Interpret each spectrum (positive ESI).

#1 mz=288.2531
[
• 50.503 → 18
• 83.841 → 15
• 88.076 → 38 C4H10NO+
• 105.756 → 17
• 106.086 → 100 C4H12NO2+
• 123.634 → 19
• 157.549 → 16
• 174.067 → 16
• 262.575 → 17
]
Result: Tentatively Lauryl diethanolamide, CCCCCCCCCCCC(=O)N(CCO)CCO or a related isomer (C16H33NO3, [M+H]+). Estimated probability 0.64. The spectrum may be mixed. Retention 28.9 min. Energy setting: 30.
Chance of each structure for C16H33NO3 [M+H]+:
- Lauryl diethanolamide, CCCCCCCCCCCC(=O)N(CCO)CCO 0.49
- not listed 0.51

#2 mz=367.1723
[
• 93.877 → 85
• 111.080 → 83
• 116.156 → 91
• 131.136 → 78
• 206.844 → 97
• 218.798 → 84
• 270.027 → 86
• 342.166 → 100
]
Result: Composition C17H28NaO7+; not identified further. This ion alone may not settle the call. Some main peaks are unassigned, so the spectrum may be mixed. The spectrum may be mixed. Retention 29.0 min. Energy setting: 30.

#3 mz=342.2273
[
• 86.873 → 32
• 88.112 → 100 C5H14N+
• 116.025 → 33
• 179.874 → 28
• 252.804 → 40
]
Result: Tentative composition C18H32NO5+. This scan alone may not settle the call. Estimated probability 0.73. The spectrum may be mixed. Retention 28.8 min. Energy setting: 30.

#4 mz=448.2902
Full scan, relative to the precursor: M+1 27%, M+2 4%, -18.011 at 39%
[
• 64.088 → 19
• 88.112 → 100 C5H14N+
• 97.065 → 29 C6H9O+
• 99.044 → 23 C5H7O2+
• 123.080 → 20 C8H11O+
• 259.934 → 17
• 304.104 → 19
]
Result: Tentative composition C22H42NO8+. Estimated probability 0.51. Retention 28.8 min. Energy setting: 30.

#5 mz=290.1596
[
• 75.077 → 15
• 100.131 → 16
• 101.059 → 22 C5H9O2+
• 127.075 → 33 C7H11O2+
• 167.105 → 24 C10H15O2+
• 169.086 → 100 C9H13O3+
• 227.128 → 34 C12H19O4+ (loss of CH5NO2)
• 238.951 → 20
]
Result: Likely formula C13H20O6 ([M+NH4]+, ion C13H24NO6+). Estimated probability 0.83. The spectrum may be mixed. Retention 29.1 min. Energy setting: 30.

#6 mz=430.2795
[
• 81.899 → 28
• 88.112 → 100 C5H14N+
• 89.213 → 36
• 316.614 → 31
]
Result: Tentative composition C22H40NO7+. This ion alone may not settle the call. Estimated probability 0.78. The spectrum may be mixed. Retention 29.0 min. Energy setting: 30.

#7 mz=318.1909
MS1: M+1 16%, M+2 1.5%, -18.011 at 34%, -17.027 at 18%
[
• 62.000 → 24
• 95.929 → 27
• 97.065 → 98 C6H9O+
• 99.044 → 100 C5H7O2+
• 101.060 → 47 C5H9O2+
• 109.101 → 35 C8H13+
• 115.076 → 33 C6H11O2+
• 123.080 → 37 C8H11O+
• 137.096 → 33 C9H13O+
• 157.086 → 36 C8H13O3+
]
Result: Likely formula C15H24O6 ([M+NH4]+, ion C15H28NO6+). Estimated probability 0.87. Retention 29.0 min. Energy setting: 30.

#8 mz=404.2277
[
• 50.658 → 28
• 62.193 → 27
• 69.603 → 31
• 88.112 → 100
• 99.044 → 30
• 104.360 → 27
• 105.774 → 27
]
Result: Tentative composition C19H34NO8+. This scan alone may not settle the call. Some main peaks are unassigned, so the spectrum may be mixed. The spectrum may be mixed. Retention 29.0 min. Energy setting: 30.

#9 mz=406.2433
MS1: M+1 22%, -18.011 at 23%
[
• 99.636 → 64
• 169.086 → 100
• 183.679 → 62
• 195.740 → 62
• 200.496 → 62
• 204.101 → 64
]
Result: Tentative composition C19H36NO8+. This scan alone may not settle the call. Some main peaks are unassigned, so the spectrum may be mixed. Retention 29.1 min. Energy setting: 30.

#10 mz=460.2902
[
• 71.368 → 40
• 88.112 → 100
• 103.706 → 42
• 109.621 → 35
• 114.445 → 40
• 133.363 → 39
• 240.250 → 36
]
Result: Tentative composition C23H42NO8+. This scan alone may not settle the call. Some main peaks are unassigned, so the spectrum may be mixed. The spectrum may be mixed. Retention 28.9 min. Energy setting: 30.

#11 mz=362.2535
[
• 51.024 → 50
• 57.008 → 43
• 57.033 → 63 C3H5O+
• 97.065 → 100 C6H9O+
• 99.043 → 81 C5H7O2+
• 101.059 → 63 C5H9O2+
• 104.992 → 65
• 111.080 → 66 C7H11O+
• 113.060 → 58 C6H9O2+
• 115.076 → 57 C6H11O2+
• 189.982 → 49
]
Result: Tentative composition C18H36NO6+. Estimated probability 0.85. The spectrum may be mixed. Retention 28.9 min. Energy setting: 30.

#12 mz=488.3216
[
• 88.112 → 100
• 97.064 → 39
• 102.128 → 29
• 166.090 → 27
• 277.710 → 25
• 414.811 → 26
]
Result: By mass alone: 102.128 C6H16N+, 97.064 C6H9O+, 88.112 C5H14N+. No formula scored well. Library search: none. The spectrum may be mixed. Retention 29.1 min. Energy setting: 30.

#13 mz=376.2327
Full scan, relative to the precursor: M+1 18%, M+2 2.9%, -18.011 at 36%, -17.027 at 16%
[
• 59.060 → 47
• 61.893 → 27
• 65.077 → 30
• 88.112 → 100 C5H14N+
• 97.065 → 35 C6H9O+
• 99.043 → 31 C5H7O2+
• 101.060 → 42 C5H9O2+
• 113.059 → 33 C6H9O2+
• 123.080 → 37 C8H11O+
• 140.828 → 29
]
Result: Tentative composition C18H34NO7+. This scan alone may not settle the call. Estimated probability 0.88. Retention 28.9 min. Energy setting: 30.

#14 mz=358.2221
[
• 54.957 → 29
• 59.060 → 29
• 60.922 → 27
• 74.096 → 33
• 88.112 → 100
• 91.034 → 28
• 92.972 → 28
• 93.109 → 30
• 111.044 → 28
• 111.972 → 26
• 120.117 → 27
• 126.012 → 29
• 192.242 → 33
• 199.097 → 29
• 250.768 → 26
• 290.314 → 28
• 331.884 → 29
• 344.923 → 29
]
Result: Tentative composition C18H32NO6+. This scan alone may not settle the call. Some main peaks are unassigned, so the spectrum may be mixed. The spectrum may be mixed. Retention 28.8 min. Energy setting: 30.

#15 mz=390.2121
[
• 55.982 → 30
• 74.096 → 57 C4H12N+
• 88.112 → 100 C5H14N+
• 99.044 → 36 C5H7O2+
• 108.951 → 30
• 149.809 → 28
• 152.804 → 31
• 165.083 → 33
• 249.963 → 30
]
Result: Tentative composition C18H32NO8+. This scan alone may not settle the call. Estimated probability 0.85. The spectrum may be mixed. Retention 28.8 min. Energy setting: 30.

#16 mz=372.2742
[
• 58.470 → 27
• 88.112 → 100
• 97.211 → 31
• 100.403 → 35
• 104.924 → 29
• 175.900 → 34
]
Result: Tentative composition C20H38NO5+. Some main peaks are unassigned, so the spectrum may be mixed. The spectrum may be mixed. Retention 28.9 min. Energy setting: 30.

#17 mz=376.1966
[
• 78.714 → 35
• 88.112 → 100 C5H14N+
• 97.064 → 74 C6H9O+
• 99.044 → 60 C5H7O2+
• 134.247 → 38
• 151.756 → 34
• 210.654 → 35
]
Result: Tentative composition C17H30NO8+. This scan alone may not settle the call. Estimated probability 0.86. The spectrum may be mixed. Retention 28.8 min. Energy setting: 30.

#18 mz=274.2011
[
• 101.060 → 50 C5H9O2+
• 113.060 → 63 C6H9O2+
• 117.129 → 37
• 170.126 → 44
• 193.122 → 71 C12H17O2+ (loss of C2H11NO2)
• 211.133 → 56 C12H19O3+ (loss of C2H9NO)
• 221.117 → 45
• 239.128 → 100
]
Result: Tentative composition C14H28NO4+. Estimated probability 0.81. The spectrum may be mixed. Retention 28.8 min. Energy setting: 30.

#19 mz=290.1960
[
• 101.060 → 25 C5H9O2+
• 127.075 → 63 C7H11O2+
• 139.112 → 27 C9H15O+
• 169.086 → 100
• 206.989 → 21
• 227.128 → 41 C12H19O4+ (loss of C2H9NO)
• 230.025 → 20
]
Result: Tentative composition C14H28NO5+. Estimated probability 0.55. The spectrum may be mixed. Retention 29.0 min. Energy setting: 30.

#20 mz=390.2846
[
• 74.096 → 65 C4H12N+
• 88.112 → 89 C5H14N+
• 112.974 → 39
• 113.060 → 50 C6H9O2+
• 123.081 → 56 C8H11O+
• 149.023 → 100 C8H5O3+
• 169.086 → 71 C9H13O3+
• 243.253 → 50
• 299.068 → 46
]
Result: Tentative composition C20H40NO6+. This scan alone may not settle the call. Estimated probability 0.82. The spectrum may be mixed. Retention 28.9 min. Energy setting: 30.

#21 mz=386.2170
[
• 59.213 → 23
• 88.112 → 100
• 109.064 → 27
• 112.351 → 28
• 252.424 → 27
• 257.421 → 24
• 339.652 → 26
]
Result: Tentative composition C19H32NO7+. This ion alone may not settle the call. Some main peaks are unassigned, so the spectrum may be mixed. The spectrum may be mixed. Retention 29.0 min. Energy setting: 30.

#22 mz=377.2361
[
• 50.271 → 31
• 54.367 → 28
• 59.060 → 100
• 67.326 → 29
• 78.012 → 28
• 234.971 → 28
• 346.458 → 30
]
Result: Tentative composition C18H34NO7+. The selected precursor is its M+1 isotope peak. The spectrum may be mixed. Retention 28.8 min. Energy setting: 30.

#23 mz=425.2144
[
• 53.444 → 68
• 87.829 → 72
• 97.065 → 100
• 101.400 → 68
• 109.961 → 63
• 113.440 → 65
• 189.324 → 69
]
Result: Tentative composition C20H34NaO8+. This ion alone may not settle the call. Some main peaks are unassigned, so the spectrum may be mixed. The spectrum may be mixed. Retention 28.9 min. Energy setting: 30.

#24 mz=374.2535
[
• 59.060 → 86
• 74.096 → 89 C4H12N+
• 88.112 → 100 C5H14N+
• 97.065 → 47 C6H9O+
• 113.060 → 46 C6H9O2+
]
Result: Tentative composition C19H36NO6+. This scan alone may not settle the call. Estimated probability 0.84. The spectrum may be mixed. Retention 28.8 min. Energy setting: 30.

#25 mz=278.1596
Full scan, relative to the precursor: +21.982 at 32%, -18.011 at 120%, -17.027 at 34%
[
• 82.269 → 45
• 97.065 → 77 C6H9O+
• 115.075 → 100 C6H11O2+
• 174.473 → 43
]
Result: Tentative composition C12H24NO6+. This scan alone may not settle the call. Estimated probability 0.89. Retention 29.0 min. Energy setting: 30.

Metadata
Organism or sample type: Caenorhabditis elegans
Instrument: Thermo Orbitrap ID-X Tribrid
Run details: genotype: wild type; material: whole worms (day 1 adults); time: day 1 adult; method: positive mode lipidomics, C18; medium: NGM plates with OP50, 51 mM NaCl; sample source: C.Elegans tissue
Data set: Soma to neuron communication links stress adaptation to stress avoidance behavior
